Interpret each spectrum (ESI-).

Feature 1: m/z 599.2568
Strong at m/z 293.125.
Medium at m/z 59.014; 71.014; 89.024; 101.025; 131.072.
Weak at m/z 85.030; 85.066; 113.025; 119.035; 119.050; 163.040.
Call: Formula candidates: C25H43O16- 0.88. Under C25H43O16-: main product ions: 293.125 C12H21O8-, 163.040 C9H7O3-, 131.072 C6H11O3-, 119.050 C8H7O-, 119.035 C4H7O4-, 113.025 C5H5O3-, 101.025 C4H5O3-, 89.024 C3H5O3-, 85.066 C5H9O-, 85.030 C4H5O2-, 71.014 C3H3O2-, 59.014 C2H3O2-. Collision energy 27.5.

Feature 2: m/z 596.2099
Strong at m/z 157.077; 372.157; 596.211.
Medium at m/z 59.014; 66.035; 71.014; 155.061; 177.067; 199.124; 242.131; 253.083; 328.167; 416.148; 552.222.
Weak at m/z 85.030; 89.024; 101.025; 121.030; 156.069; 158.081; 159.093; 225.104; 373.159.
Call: Mass differences fit C6H12O6 to 416.148. Low-mass fragments fit 159.093 C10H11N2-, 157.077 C10H9N2-, 101.025 C4H5O3-, 85.030 C4H5O2-, 71.014 C3H3O2-, 66.035 C4H4N-, 59.014 C2H3O2-. Formula candidates: C26H34N3O13- 0.13. Collision energy 27.5.

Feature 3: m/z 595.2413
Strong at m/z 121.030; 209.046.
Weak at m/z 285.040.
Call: Formula candidates: C30H35N4O9- 0.11. Collision energy 27.5.

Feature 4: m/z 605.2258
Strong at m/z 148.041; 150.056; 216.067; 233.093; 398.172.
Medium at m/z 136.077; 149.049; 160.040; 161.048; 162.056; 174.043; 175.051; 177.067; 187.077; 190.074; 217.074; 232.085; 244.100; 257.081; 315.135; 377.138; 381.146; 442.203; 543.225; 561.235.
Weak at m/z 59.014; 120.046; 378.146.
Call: Low-mass fragments fit 136.077 C8H10NO-, 59.014 C2H3O2-. Formula candidates: C31H33N4O9- 0.13. Collision energy 27.5.

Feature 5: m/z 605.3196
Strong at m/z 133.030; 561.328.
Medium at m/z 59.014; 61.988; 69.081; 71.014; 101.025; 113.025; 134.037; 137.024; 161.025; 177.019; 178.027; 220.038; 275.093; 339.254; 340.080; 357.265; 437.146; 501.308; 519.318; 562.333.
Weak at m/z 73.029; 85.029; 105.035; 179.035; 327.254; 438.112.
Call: Low-mass fragments fit 113.025 C5H5O3-, 101.025 C4H5O3-, 85.029 C4H5O2-, 73.029 C3H5O2-, 71.014 C3H3O2-, 59.014 C2H3O2-. Formula candidates: C29H49O13- 0.42. Collision energy 27.5.

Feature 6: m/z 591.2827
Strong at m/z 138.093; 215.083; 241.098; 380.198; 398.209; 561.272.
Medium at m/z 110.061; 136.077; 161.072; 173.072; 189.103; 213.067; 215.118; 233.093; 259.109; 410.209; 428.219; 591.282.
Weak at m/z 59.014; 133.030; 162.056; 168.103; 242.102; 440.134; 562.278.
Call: Low-mass fragments fit 138.093 C8H12NO-, 136.077 C8H10NO-, 110.061 C6H8NO-, 59.014 C2H3O2-. Formula candidates: C32H39N4O7- 0.18. Collision energy 27.5.

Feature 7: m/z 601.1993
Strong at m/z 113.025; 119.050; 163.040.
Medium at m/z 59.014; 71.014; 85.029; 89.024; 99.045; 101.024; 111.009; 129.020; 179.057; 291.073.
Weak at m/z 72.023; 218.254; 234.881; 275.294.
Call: Formula candidates: C23H37O18- 0.89. Under C23H37O18-: peaks explained: 291.073 C11H15O9-, 179.057 C6H11O6-, 163.040 C9H7O3-, 129.020 C5H5O4-, 119.050 C8H7O-, 113.025 C5H5O3-, 111.009 C5H3O3-, 101.024 C4H5O3-, 99.045 C5H7O2-, 89.024 C3H5O3-, 85.029 C4H5O2-, 71.014 C3H3O2-, 59.014 C2H3O2-. Collision energy 27.5.

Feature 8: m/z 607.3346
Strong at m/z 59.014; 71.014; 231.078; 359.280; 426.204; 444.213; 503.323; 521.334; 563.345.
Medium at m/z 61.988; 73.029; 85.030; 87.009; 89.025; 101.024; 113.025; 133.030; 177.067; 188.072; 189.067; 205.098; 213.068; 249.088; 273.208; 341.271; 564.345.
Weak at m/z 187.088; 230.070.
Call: Mass differences fit C3H2O3 to 521.334. Low-mass fragments fit 113.025 C5H5O3-, 101.024 C4H5O3-, 89.025 C3H5O3-, 87.009 C3H3O3-, 85.030 C4H5O2-, 73.029 C3H5O2-, 71.014 C3H3O2-, 59.014 C2H3O2-. Commonly read as 113.025 (hexuronic acid or hexose fragment), though other structures fit. Collision energy 27.5.

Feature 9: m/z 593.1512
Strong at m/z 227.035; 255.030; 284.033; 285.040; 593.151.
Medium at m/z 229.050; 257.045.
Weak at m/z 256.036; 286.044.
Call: Tentatively kaempferol-3-O-rutinoside, CC1OC(OCC2OC(Oc3c(-c4ccc(O)cc4)oc4cc(O)cc(O)c4c3=O)C(O)C(O)C2O)C(O)C(O)C1O or a related isomer (C27H30O15, [M-H]-). Class: Flavonoids. Collision energy 27.5.
Possible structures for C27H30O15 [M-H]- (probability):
- kaempferol-3-O-rutinoside, CC1OC(OCC2OC(Oc3c(-c4ccc(O)cc4)oc4cc(O)cc(O)c4c3=O)C(O)C(O)C2O)C(O)C(O)C1O, p=67%
- Kaempferol-3-O-glucoside-3''-rhamnoside, CC1OC(OC2C(O)C(CO)OC(Oc3c(-c4ccc(O)cc4)oc4cc(O)cc(O)c4c3=O)C2O)C(O)C(O)C1O, p=3%
- Kaempferol-7-O-neohesperidoside, CC1OC(OC2C(Oc3c(-c4ccc(O)cc4)oc4cc(O)cc(O)c4c3=O)OC(CO)C(O)C2O)C(O)C(O)C1O, p=3%
- other, p=27%
Fragment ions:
- m/z 593.151 C27H29O15- (precursor)
- m/z 285.040 C15H9O6-
- m/z 284.033 C15H8O6-•
- m/z 257.045 C14H9O5-
- m/z 229.050 C13H9O4-
- m/z 227.035 C13H7O4-

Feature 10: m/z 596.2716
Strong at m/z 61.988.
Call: Tentative composition C29H42NO12-. Collision energy 27.5.

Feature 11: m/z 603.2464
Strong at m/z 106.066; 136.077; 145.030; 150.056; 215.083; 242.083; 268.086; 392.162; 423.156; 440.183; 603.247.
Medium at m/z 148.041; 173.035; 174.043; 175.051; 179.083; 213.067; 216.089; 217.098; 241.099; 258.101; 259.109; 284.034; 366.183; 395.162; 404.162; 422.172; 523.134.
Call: Low-mass fragments fit 136.077 C8H10NO-, 106.066 C7H8N-. Formula candidates: C32H35N4O8- 0.13. Collision energy 27.5.

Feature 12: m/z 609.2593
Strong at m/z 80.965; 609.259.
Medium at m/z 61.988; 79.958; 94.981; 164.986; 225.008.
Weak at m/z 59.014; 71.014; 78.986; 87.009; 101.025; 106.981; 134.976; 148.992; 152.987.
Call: Low-mass fragments fit 87.009 C3H3O3-, 71.014 C3H3O2-. Collision energy 27.5.

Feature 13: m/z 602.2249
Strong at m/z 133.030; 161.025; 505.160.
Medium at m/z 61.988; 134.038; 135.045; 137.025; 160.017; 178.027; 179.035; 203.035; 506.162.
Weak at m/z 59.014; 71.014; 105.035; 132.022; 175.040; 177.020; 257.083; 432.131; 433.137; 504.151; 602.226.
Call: Formula candidates: C30H36NO12- 0.83. The first would be C30H37NO12 as [M-H]-. Under C30H36NO12-: peaks explained: 433.137 C18H25O12-, 432.131 C21H22NO9-, 257.083 C15H13O4-, 203.035 C11H7O4-, 179.035 C9H7O4-, 177.020 C9H5O4-, 175.040 C10H7O3-, 161.025 C9H5O3-, 137.025 C7H5O3-, 135.045 C8H7O2-, 133.030 C8H5O2-, 105.035 C7H5O-, 71.014 C3H3O2-, 59.014 C2H3O2-. Collision energy 27.5.

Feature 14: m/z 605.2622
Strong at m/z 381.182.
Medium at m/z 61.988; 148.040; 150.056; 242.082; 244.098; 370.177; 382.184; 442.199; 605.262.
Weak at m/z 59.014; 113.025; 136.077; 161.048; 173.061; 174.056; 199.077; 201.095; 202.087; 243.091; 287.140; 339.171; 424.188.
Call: Low-mass fragments fit 136.077 C8H10NO-, 113.025 C5H5O3-, 59.014 C2H3O2-. Formula candidates: C32H37N4O8- 0.29. Collision energy 27.5.

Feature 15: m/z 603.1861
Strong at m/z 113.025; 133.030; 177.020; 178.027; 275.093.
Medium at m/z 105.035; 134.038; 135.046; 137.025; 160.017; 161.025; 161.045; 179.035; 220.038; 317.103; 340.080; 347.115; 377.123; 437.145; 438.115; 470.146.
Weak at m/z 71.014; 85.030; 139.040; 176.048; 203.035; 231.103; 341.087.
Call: Low-mass fragments fit 139.040 C7H7O3-, 113.025 C5H5O3-, 85.030 C4H5O2-, 71.014 C3H3O2-. Commonly read as 113.025 (hexuronic acid or hexose fragment), though other structures fit. Formula candidates: C26H36O14P- 0.34. Collision energy 27.5.

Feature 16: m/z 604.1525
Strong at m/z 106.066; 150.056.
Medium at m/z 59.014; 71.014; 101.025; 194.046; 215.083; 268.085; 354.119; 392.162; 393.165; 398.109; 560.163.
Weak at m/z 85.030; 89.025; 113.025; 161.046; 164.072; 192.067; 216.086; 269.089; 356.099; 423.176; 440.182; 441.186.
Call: Mass differences fit CO2 to 560.163. Low-mass fragments fit 161.046 C6H9O5-, 113.025 C5H5O3-, 106.066 C7H8N-, 101.025 C4H5O3-, 89.025 C3H5O3-, 85.030 C4H5O2-, 71.014 C3H3O2-, 59.014 C2H3O2-. Collision energy 27.5.

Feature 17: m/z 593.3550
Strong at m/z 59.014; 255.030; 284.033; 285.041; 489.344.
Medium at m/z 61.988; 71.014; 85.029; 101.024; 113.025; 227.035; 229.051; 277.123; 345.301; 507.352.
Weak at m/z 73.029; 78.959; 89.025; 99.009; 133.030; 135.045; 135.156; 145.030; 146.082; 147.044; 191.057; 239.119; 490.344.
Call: Low-mass fragments fit 113.025 C5H5O3-, 101.024 C4H5O3-, 99.009 C4H3O3-, 85.029 C4H5O2-, 73.029 C3H5O2-, 71.014 C3H3O2-, 59.014 C2H3O2-. Commonly read as 113.025 (hexuronic acid or hexose fragment), though other structures fit. Formula candidates: C30H49N4O8- 0.13. Collision energy 27.5.

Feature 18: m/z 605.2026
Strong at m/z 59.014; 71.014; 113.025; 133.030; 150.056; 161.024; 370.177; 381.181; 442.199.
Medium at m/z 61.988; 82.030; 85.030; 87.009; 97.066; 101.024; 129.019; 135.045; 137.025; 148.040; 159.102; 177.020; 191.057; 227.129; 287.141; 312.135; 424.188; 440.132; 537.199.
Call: Low-mass fragments fit 150.056 C8H8NO2-, 113.025 C5H5O3-, 101.024 C4H5O3-, 97.066 C6H9O-, 87.009 C3H3O3-, 85.030 C4H5O2-, 82.030 C4H4NO-, 71.014 C3H3O2-, 59.014 C2H3O2-. Commonly read as 113.025 (hexuronic acid or hexose fragment), though other structures fit. Collision energy 27.5.

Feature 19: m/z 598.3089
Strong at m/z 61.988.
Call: Formula candidates: C26H48NO14- 0.87. Collision energy 27.5.

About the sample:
Organism listed for the study: Lygodium japonicum
Mass spectrometer: Q Exactive
Study: Reference metabolome of Lygodium japonicum, several tissues, redundant spectra removed
